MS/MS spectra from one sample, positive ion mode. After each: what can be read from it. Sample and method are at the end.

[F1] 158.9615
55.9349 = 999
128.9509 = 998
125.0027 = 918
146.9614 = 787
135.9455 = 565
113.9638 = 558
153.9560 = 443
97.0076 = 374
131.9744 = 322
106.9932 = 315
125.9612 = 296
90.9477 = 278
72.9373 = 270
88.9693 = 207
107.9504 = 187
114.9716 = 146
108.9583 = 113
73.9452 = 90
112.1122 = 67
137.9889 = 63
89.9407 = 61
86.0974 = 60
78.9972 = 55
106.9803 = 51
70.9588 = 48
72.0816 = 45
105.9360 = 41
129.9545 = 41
Reads as inorganic or metal-containing ion. Confidence 0.80. RT = 1.4 min

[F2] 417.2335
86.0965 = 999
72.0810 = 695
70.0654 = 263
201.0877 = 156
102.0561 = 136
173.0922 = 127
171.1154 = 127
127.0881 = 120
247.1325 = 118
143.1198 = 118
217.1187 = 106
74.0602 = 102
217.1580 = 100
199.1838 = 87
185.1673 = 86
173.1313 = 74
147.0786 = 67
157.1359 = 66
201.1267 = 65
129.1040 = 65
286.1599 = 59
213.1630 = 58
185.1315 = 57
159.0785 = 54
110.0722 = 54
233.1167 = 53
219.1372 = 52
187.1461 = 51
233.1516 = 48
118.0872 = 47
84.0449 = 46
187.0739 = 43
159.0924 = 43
Likely formula C18H32N4O7 ([M+H]+, ion C18H33N4O7+). A better scan would help confirm this. Confidence 0.92. RT = 1.4 min.
Peak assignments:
70.0654 C4H8N+
72.0810 C4H10N+
74.0602 C3H8NO+
84.0449 C4H6NO+
86.0965 C5H12N+
102.0561 C4H8NO2+
110.0722 C5H8N3+
118.0872 C5H12NO2+
159.0924 C10H11N2+
173.0922 C7H13N2O3+
173.1313 C13H17+
185.1315 C14H17+
201.0877 C8H13N2O4+
201.1267 C14H17O+
213.1630 C16H21+
217.1187 C9H17N2O4+
217.1580 C15H21O+
219.1372 C14H19O2+
247.1325 C15H19O3+
286.1599 C9H24N3O7+

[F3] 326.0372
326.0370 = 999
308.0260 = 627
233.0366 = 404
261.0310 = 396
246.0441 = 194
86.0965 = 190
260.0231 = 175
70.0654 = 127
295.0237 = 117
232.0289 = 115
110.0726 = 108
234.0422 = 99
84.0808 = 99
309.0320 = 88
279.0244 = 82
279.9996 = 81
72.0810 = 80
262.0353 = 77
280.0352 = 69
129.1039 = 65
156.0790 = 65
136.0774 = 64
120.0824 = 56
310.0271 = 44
Likely Urothion, CSc1c(C(O)CO)sc2nc3nc(N)[nH]c(=O)c3nc12 (C11H11N5O3S2, [M+H]+). Confidence 0.77. RT = 1.4 min.
Peak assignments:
70.0654 C4H8N+
232.0289 C9H6N5OS+
246.0441 C10H8N5OS+
260.0231 C10H6N5O2S+
261.0310 C10H7N5O2S+•
279.0244 C10H9N5OS2+•
308.0260 C11H10N5O2S2+
326.0370 C11H12N5O3S2+ precursor
Chance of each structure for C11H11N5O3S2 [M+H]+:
Urothion, CSc1c(C(O)CO)sc2nc3nc(N)[nH]c(=O)c3nc12: 77%
something else: 23%

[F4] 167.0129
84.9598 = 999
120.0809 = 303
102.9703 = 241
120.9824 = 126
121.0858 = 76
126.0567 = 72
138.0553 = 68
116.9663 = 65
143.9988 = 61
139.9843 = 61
Reads as inorganic or metal-containing ion. Confidence 0.80. RT = 1.5 min

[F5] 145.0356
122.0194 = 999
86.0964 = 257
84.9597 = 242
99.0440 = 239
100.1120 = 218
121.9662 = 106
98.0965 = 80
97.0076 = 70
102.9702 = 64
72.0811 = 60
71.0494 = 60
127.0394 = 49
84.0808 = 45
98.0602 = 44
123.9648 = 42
Unassigned. RT = 1.5 min

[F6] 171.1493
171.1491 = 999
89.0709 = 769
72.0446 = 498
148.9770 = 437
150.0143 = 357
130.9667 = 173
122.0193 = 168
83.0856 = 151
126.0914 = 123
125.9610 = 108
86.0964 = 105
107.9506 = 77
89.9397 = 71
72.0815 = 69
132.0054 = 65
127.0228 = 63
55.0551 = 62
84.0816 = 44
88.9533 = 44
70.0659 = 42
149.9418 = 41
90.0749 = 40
[M+H]+ of C9H18N2O; best candidate, uncertain: 3-Cyclohexyl-1,1-dimethylurea, CN(C)C(=O)NC1CCCCC1. Confidence 0.61. RT = 1.6 min.
Peak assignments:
55.0551 C4H7+
70.0659 C4H8N+
72.0446 C3H6NO+
72.0815 C4H10N+
83.0856 C6H11+
84.0816 C5H10N+
86.0964 C5H12N+
89.0709 C3H9N2O+
126.0914 C7H12NO+
171.1491 C9H19N2O+ precursor
Chance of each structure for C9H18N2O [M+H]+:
3-Cyclohexyl-1,1-dimethylurea, CN(C)C(=O)NC1CCCCC1: 61%
something else: 39%

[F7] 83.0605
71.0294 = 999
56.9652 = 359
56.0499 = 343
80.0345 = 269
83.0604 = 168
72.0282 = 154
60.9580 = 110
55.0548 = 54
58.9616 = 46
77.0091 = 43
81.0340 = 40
Best ion formula, uncertain: C4H7N2+. This spectrum alone may not be enough to confirm it. Much of the strong signal is not assigned to this ion. RT = 1.6 min

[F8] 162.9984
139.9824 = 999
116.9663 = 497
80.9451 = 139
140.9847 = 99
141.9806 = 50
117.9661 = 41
Reads as inorganic or metal-containing ion. Confidence 0.80. RT = 1.6 min

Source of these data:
Sample origin: Mus musculus
Mass spectrometer: Q-Exactive
Study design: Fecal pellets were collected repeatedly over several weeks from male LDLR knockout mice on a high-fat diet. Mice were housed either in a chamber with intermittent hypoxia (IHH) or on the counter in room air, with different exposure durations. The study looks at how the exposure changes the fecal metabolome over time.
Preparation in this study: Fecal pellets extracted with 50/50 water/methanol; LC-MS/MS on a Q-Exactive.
Setting: In chamber
Cage: 6
Time: collection 4
Treatment: intermittent hypoxia (IHH)
Material: feces
Latitude and longitude as deposited: 32.84 N, 117.26 W
Extract: 50/50 water/methanol
Genotype: LDLR knockout
Medium: high-fat diet
Dose: 6 weeks
Data set: Mouse Fecal Metabolites
